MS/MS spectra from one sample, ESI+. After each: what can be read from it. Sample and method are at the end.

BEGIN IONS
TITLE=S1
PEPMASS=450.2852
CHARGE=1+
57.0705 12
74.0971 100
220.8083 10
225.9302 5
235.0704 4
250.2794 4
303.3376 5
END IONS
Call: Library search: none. Tentative formulas, best first: C25H40NO6+, score 0.41. Low-mass fragments fit 74.0971 C4H12N+, 57.0705 C4H9+. Retention 7.7 min.

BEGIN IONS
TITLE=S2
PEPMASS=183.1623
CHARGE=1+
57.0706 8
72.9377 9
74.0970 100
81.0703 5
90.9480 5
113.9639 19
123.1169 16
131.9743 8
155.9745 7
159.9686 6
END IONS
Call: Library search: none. No confident formula. Low-mass fragments fit 123.1169 C9H15+, 74.0970 C4H12N+. Retention 7.7 min.

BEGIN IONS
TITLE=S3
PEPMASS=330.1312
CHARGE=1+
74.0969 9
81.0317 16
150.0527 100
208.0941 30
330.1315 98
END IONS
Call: Best ion formula, uncertain: C16H21NNaO5+. Retention 7.7 min.
Peak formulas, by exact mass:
- 330.1315: precursor
- 208.0941: C9H15NNaO3+ loss of C7H6O2
- 150.0527: C6H9NNaO2+ loss of C10H12O3
- 81.0317: C3H6NaO+
- 74.0969: C4H12N+

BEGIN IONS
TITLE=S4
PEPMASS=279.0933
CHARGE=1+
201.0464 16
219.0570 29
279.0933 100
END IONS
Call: Ion formula C18H16OP+; adduct and structure open. Retention 7.8 min.

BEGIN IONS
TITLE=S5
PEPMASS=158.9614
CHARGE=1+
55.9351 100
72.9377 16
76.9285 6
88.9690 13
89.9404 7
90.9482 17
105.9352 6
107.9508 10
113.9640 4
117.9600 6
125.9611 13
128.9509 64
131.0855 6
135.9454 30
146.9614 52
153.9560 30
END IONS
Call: Likely inorganic or metal-containing ion. Retention 7.8 min.

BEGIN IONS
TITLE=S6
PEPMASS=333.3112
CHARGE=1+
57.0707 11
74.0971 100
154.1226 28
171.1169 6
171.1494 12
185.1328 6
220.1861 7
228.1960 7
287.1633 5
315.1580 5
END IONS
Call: Best ion formula, uncertain: C18H41N2O3+. Retention 7.9 min.
Peak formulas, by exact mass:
- 171.1494: C9H19N2O+ loss of C9H22O2
- 154.1226: C9H16NO+ loss of C9H25NO2
- 74.0971: C4H12N+
- 57.0707: C4H9+

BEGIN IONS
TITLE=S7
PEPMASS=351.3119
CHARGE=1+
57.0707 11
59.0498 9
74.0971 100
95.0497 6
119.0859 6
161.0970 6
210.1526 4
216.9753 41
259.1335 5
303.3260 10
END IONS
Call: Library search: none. No confident formula. Low-mass fragments fit 119.0859 C9H11+, 95.0497 C6H7O+, 74.0971 C4H12N+. Retention 7.9 min.

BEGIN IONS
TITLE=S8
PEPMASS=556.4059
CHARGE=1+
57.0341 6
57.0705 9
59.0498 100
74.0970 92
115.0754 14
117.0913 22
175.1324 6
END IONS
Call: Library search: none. No confident formula. Low-mass fragments fit 117.0913 C6H13O2+, 115.0754 C6H11O2+, 74.0970 C4H12N+, 57.0705 C4H9+, 57.0341 C3H5O+. Retention 7.9 min.

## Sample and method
Source given for the study: environmental samples
Acquired on: Q Exactive
This injection: method: LC-MS/MS positive mode, Q Exactive; setting: CTD cast seawater; material: seawater dissolved organic matter (PPL extract)
Study: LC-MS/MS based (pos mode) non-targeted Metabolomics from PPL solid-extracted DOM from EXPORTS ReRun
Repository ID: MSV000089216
